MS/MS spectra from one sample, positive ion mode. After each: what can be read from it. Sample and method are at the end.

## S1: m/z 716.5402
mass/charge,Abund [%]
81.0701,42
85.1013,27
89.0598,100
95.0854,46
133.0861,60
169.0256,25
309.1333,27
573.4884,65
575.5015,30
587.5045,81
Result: Fragments with one fitting formula: 133.0861 C6H13O3+, 95.0854 C7H11+, 89.0598 C4H9O2+, 85.1013 C6H13+, 81.0701 C6H9+. Eluted at 5.7 min.

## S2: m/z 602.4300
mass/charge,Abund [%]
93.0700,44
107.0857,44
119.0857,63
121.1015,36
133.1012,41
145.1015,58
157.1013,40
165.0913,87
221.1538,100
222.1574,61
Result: Composition C40H57O4+; not identified further. Class: Prenol lipids. The selected precursor is its M+1 isotope peak. Eluted at 5.8 min.

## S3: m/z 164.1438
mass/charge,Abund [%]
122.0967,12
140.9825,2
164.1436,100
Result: Precursor loses C3H6 to 122.0967. C11H18N+; most likely C11H17N as [M+H]+. No structure assigned. Eluted at 8.7 min.

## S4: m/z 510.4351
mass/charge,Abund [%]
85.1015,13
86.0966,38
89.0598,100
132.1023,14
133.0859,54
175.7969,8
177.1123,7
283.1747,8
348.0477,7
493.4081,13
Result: Precursor loses NH3 to 493.4081. Ion formula probably C27H60NO7+. Eluted at 5.8 min.

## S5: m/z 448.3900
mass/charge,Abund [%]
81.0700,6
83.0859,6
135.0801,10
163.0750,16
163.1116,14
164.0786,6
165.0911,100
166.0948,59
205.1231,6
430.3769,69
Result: Fragments with one fitting formula: 163.1116 C11H15O+, 83.0859 C6H11+, 81.0700 C6H9+. Eluted at 7.0 min.

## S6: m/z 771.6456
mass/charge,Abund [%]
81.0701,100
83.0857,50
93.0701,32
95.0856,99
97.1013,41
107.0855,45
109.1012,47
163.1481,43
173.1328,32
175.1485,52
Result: Fragments with one fitting formula: 109.1012 C8H13+, 107.0855 C8H11+, 95.0856 C7H11+, 83.0857 C6H11+, 81.0701 C6H9+. Eluted at 5.8 min.

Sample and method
Sample origin: Cucumis melo
Mass spectrometer: q-exactive
Time: 45 days plant
Treatment: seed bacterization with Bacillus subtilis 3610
Material: leaf
Dataset: Bacterized plants 2 - control and 3610
